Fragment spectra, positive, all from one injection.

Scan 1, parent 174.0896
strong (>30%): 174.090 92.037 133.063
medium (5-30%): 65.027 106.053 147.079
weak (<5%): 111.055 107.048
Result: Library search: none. Formula: undetermined. Neutral losses: HCN to 147.079. RT 444 s.

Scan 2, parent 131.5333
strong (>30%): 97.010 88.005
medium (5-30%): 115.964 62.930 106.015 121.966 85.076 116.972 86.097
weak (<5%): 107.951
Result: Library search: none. Formula: undetermined. RT 444 s.

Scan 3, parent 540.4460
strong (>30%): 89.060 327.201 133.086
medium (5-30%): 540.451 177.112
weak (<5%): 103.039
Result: Tentatively CCCCCCCCCCCCCCOCCOCCOCCOCCOCCOCCOCCO or a related isomer (C28H58O8, [M+NH4]+). Estimated probability 0.61. RT 444 s.
Possible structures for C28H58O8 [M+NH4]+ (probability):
  CCCCCCCCCCCCCCOCCOCCOCCOCCOCCOCCOCCO, p=0.61
  something else, p=0.39

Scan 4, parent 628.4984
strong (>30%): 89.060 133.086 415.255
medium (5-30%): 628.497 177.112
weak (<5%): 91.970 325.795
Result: Tentatively CCCCCCCCCCCCCCOCCOCCOCCOCCOCCOCCOCCOCCOCCO or a related isomer (C32H66O10, [M+NH4]+). Estimated probability 0.65. RT 445 s.
Possible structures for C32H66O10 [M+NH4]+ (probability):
  CCCCCCCCCCCCCCOCCOCCOCCOCCOCCOCCOCCOCCOCCO, p=0.65
  something else, p=0.35

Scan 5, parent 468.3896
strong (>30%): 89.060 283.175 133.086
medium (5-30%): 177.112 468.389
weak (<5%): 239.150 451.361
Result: Likely formula C24H50O7 ([M+NH4]+, ion C24H54NO7+). Estimated probability 0.84. RT 445 s.
Possible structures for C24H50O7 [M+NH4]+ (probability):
  Hexaethylene glycol monododecyl ether, CCCCCCCCCCCCOCCOCCOCCOCCOCCOCCO, p=0.38
  CCCCCCCCCCC(C)OCCOCCOCCOCCOCCOCCO (in silico), p=0.05
  something else, p=0.57

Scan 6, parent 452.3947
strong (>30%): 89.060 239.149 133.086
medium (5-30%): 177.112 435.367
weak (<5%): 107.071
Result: Likely CCCCCCCCCCCCCCOCCOCCOCCOCCOCCO or a close isomer (C24H50O6, [M+NH4]+). Estimated probability 0.75. RT 445 s.
Possible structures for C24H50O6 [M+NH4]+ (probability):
  CCCCCCCCCCCCCCOCCOCCOCCOCCOCCO, p=0.75
  something else, p=0.25

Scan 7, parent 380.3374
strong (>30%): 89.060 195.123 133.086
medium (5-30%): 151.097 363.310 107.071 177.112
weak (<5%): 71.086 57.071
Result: Tentatively 3,6,9,12-Tetraoxatetracosan-1-ol, CCCCCCCCCCCCOCCOCCOCCOCCO or a related isomer (C20H42O5, [M+NH4]+). Estimated probability 0.69. RT 446 s.
Possible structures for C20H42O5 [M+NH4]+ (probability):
  3,6,9,12-Tetraoxatetracosan-1-ol, CCCCCCCCCCCCOCCOCCOCCOCCO, p=0.69
  2-[2-[2-(2-dodecan-2-yloxyethoxy)ethoxy]ethoxy]ethanol, CCCCCCCCCCC(C)OCCOCCOCCOCCO, p=0.09
  2-[2-[2-(2-dodecan-3-yloxyethoxy)ethoxy]ethoxy]ethanol, CCCCCCCCCC(CC)OCCOCCOCCOCCO, p=0.06
  something else, p=0.16

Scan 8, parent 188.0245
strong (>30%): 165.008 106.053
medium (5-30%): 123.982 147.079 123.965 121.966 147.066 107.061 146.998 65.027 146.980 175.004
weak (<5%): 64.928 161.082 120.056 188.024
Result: Likely iron adduct ion: FeC5H12N2O2+. This scan alone may not settle the call. Estimated probability 0.79. RT 446 s.

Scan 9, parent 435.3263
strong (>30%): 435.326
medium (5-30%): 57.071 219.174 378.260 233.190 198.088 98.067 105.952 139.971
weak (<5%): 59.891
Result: The ion is C30H43O2+. This scan alone may not settle the call. Estimated probability 0.95. RT 446 s.

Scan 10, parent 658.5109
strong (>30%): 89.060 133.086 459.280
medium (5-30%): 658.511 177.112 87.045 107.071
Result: Likely formula C33H68O11 ([M+NH4]+, ion C33H72NO11+). Likely class: Organooxygen compounds. Estimated probability 0.78. RT 447 s.
Possible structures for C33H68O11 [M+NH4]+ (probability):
  C13-Alcohol-10-ethoxylate, CCCCCCCCCCCCCOCCOCCOCCOCCOCCOCCOCCOCCOCCOCCO, p=0.23
  CCCCCCCCCCCC(C)OCCOCCOCCOCCOCCOCCOCCOCCOCCOCCO, p=0.20
  CC(C)CCCCCCCCCCOCCOCCOCCOCCOCCOCCOCCOCCOCCOCCO, p=0.05
  something else, p=0.52

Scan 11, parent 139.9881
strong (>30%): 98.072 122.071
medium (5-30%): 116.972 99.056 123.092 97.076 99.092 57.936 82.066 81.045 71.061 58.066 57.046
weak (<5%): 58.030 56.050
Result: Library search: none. Formula: undetermined. RT 447 s.

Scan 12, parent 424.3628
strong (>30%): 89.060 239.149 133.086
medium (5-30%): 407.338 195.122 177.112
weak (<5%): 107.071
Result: Likely Laureth-5, CCCCCCCCCCCCOCCOCCOCCOCCOCCO or a close isomer (C22H46O6, [M+NH4]+). Estimated probability 0.77. RT 447 s.
Possible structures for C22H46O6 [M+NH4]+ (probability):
  Laureth-5, CCCCCCCCCCCCOCCOCCOCCOCCOCCO, p=0.49
  CCCCCCCCCCC(C)OCCOCCOCCOCCOCCO, p=0.17
  CCCCCCCCCC(CC)OCCOCCOCCOCCOCCO, p=0.09
  CCCCCCCC(CCCC)OCCOCCOCCOCCOCCO, p=0.04
  something else, p=0.21

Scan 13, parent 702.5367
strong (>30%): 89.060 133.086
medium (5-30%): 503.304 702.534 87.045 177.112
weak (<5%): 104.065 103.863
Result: Likely formula C35H72O12 ([M+NH4]+, ion C35H76NO12+). Estimated probability 0.86. RT 448 s.
Possible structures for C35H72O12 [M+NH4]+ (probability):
  CCCCCCCCCCCCCOCCOCCOCCOCCOCCOCCOCCOCCOCCOCCOCCO, p=0.46
  CC(C)CCCCCCCCCCOCCOCCOCCOCCOCCOCCOCCOCCOCCOCCOCCO, p=0.04
  something else, p=0.50

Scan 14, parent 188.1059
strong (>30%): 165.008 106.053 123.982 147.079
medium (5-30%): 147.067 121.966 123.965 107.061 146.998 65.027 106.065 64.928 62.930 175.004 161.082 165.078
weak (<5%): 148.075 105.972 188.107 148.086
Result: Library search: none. Formula: undetermined. Low-mass fragments fit 106.065 C7H8N+. RT 448 s.

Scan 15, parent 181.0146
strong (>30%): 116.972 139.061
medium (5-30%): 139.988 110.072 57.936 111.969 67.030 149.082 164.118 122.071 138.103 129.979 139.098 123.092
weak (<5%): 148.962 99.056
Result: Likely nickel adduct ion: NiC6H9N3+. Estimated probability 0.63. RT 449 s.

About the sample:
Species: Solanum tuberosum
Acquired on: Orbitrap
Sample metadata: extract: methanol with 1% acetic acid; material: tuber skin (periderm)
